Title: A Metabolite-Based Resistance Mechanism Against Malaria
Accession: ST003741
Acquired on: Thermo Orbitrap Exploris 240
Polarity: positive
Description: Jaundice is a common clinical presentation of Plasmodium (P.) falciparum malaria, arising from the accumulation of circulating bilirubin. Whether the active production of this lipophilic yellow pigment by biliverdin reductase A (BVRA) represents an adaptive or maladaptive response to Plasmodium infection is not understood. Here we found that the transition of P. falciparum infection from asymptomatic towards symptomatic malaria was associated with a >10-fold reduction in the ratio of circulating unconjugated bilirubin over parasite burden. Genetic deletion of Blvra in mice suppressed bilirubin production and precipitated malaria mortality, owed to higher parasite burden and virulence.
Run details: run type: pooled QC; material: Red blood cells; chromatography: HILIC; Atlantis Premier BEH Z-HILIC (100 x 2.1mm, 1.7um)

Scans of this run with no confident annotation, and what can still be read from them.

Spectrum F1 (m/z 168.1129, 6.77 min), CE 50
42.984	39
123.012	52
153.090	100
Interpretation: Ion C8H14N3O+, likely [M+H]+ of C8H13N3O; structure open. This scan alone may not settle the call. (p = 0.79) The spectrum may be mixed.

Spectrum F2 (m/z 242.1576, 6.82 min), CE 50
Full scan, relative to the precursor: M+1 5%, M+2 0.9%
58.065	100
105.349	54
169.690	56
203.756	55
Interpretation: The ion is C12H21N2O3+. The selected precursor is its M+1 isotope peak.

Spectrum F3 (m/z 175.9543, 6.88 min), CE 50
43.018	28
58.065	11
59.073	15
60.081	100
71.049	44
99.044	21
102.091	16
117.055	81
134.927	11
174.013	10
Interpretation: Formula: undetermined. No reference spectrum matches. The spectrum may be mixed.
